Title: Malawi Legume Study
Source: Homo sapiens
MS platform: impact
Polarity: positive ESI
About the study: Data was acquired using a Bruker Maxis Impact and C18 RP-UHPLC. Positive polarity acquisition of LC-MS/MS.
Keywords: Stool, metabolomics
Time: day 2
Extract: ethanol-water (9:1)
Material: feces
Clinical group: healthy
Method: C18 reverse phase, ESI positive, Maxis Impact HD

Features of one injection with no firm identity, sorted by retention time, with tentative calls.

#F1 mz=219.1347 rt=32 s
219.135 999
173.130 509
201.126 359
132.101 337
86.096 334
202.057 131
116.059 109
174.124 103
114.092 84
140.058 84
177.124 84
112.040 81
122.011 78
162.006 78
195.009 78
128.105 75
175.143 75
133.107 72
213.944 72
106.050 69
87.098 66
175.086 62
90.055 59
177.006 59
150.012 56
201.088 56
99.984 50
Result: Precursor loses C2H2O to 177.124, CH2O2 to 173.130. Assigned ions: 173.130 C8H17N2O2+, 86.096 C5H12N+. [M+H]+ of C9H18N2O4; a weak lead is Serylleucine, CC(C)CC(NC(=O)C(N)CO)C(=O)O or something close to it.

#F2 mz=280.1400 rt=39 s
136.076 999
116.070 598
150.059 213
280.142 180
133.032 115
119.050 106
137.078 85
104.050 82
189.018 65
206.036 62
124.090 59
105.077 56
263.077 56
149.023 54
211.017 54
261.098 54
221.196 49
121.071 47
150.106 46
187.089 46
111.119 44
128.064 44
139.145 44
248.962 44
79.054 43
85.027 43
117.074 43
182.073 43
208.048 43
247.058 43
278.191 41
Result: Fragments with one fitting formula: 116.070 C5H10NO2+. Formula candidates: C11H22NO7+ (44% of fragment height); C12H26NO2S2+ (53% of fragment height). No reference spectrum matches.

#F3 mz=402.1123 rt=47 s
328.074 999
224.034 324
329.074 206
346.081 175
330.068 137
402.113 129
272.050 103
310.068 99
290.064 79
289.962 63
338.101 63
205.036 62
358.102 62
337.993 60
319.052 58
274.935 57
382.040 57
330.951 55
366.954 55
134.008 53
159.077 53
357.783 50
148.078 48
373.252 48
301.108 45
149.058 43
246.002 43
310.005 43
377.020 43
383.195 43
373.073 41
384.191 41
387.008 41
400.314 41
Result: Main product ions: 330.068 C19H12N3OS+, 328.074 C16H14N3O3S+. Best ion formula, uncertain: C19H20N3O5S+. (p = 0.63).
Chance of each structure for C19H19N3O5S [M+H]+: CCOC(=O)CNS(=O)(=O)c1cc(-c2n[nH]c(=O)c3ccccc23)ccc1C, p=39%; none of these, p=61%

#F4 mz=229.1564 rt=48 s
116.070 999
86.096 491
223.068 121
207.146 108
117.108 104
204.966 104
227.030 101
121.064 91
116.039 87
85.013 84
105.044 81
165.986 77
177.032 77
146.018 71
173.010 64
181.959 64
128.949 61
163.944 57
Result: Formula candidates: C11H21N2O3+ (36% of fragment height). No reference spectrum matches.

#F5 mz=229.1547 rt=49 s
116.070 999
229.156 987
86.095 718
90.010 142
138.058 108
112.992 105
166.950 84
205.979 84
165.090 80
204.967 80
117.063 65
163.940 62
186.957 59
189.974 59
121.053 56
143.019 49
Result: Main product ions: 165.090 C10H13O2+, 116.070 C5H10NO2+, 86.095 C5H12N+. Best ion formula, uncertain: C11H21N2O3+. Likely class: Carboxylic acids and derivatives. (p = 0.61).
Chance of each structure for C11H20N2O3 [M+H]+: H-Ile-Pro-OH, CCC(C)C(N)C(=O)N1CCCC1C(=O)O, p=16%; Leucylproline, CC(C)CC(N)C(=O)N1CCCC1C(=O)O, p=8%; none of these, p=76%

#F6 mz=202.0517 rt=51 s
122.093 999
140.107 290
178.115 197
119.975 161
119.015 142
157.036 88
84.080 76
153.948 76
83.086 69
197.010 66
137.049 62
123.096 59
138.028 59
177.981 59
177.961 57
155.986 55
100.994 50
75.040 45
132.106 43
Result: Fragments with one fitting formula: 84.080 C5H10N+. Formula: undetermined. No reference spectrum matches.

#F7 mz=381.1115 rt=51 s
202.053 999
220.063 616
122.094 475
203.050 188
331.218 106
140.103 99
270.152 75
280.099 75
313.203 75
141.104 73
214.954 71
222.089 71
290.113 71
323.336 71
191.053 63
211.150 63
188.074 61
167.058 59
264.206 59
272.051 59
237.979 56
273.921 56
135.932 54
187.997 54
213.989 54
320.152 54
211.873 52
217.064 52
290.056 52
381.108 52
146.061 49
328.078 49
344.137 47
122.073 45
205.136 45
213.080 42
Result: Peaks explained: 280.099 C14H18NO3S+, 220.063 C8H14NO4S+, 202.053 C8H12NO3S+. Best ion formula, uncertain: C17H21N2O6S+. (p = 0.53)

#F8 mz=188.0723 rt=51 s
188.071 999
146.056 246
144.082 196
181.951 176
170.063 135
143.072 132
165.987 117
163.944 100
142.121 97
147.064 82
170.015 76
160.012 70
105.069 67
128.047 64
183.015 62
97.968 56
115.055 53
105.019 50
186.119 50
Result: Precursor loses H2O to 170.063, CO2 to 144.082. Ion formula C11H10NO2+; adduct and structure open. A better scan would help confirm this.

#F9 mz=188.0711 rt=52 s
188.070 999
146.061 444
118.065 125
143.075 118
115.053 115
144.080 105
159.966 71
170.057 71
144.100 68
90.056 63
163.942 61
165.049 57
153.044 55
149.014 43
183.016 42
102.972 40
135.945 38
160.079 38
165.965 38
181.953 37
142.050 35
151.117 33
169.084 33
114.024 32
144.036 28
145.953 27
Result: Precursor loses C2H2O to 146.061, CO2 to 144.080. Peaks explained: 146.061 C9H8NO+, 144.080 C10H10N+, 118.065 C8H8N+. Ion formula C11H10NO2+; adduct and structure open.

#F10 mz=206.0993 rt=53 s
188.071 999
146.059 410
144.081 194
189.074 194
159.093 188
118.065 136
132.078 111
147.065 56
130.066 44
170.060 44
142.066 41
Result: Fragments with one fitting formula: 144.081 C10H10N+, 118.065 C8H8N+. Formula: undetermined. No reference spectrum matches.

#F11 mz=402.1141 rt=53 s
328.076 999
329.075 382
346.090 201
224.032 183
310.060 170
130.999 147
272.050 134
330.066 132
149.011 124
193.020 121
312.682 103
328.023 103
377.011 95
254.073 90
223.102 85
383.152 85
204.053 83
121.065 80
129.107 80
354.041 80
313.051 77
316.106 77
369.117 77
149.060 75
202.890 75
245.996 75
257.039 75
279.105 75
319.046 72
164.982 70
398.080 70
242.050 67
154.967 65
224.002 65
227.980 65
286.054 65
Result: Fragments with one fitting formula: 121.065 C8H9O+. Formula: undetermined. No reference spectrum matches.

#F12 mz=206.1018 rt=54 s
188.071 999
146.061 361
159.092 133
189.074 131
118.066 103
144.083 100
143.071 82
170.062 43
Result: Fragments with one fitting formula: 143.071 C7H11O3+, 118.066 C8H8N+. Formula: undetermined. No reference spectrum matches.

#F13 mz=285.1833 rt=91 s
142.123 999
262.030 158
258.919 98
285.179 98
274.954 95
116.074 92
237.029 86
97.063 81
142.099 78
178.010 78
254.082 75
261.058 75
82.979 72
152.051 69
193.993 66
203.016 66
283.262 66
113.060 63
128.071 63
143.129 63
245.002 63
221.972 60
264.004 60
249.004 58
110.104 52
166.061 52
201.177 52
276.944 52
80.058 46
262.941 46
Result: Best ion formula, uncertain: C14H25N2O4+. A better scan would help confirm this. (p = 0.63)

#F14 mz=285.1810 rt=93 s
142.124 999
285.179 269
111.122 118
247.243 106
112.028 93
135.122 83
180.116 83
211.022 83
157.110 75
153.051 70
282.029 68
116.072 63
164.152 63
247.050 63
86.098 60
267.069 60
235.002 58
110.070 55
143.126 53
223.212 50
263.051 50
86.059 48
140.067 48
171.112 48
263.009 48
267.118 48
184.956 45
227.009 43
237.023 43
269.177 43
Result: Best ion formula, uncertain: C14H25N2O4+. A better scan would help confirm this. Some main peaks are unassigned, so the spectrum may be mixed.

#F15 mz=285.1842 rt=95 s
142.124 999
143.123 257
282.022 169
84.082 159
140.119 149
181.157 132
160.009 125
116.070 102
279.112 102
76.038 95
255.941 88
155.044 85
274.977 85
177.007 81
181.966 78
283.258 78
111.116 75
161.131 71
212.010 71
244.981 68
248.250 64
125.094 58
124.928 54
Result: Fragments with one fitting formula: 142.124 C8H16NO+, 111.116 C8H15+, 84.082 C5H10N+. Often a marker: 84.082 (lysine or pipecolate immonium); isomers are possible. Formula: undetermined. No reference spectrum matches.

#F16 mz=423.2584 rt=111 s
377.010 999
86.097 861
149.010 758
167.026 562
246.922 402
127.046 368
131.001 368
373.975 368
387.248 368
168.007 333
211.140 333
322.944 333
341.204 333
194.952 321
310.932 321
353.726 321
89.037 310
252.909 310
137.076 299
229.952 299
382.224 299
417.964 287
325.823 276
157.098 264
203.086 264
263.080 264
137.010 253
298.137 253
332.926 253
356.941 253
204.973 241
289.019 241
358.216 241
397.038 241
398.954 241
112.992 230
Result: Best ion formula, uncertain: C21H35N4O5+. A better scan would help confirm this. Some main peaks are unassigned, so the spectrum may be mixed.
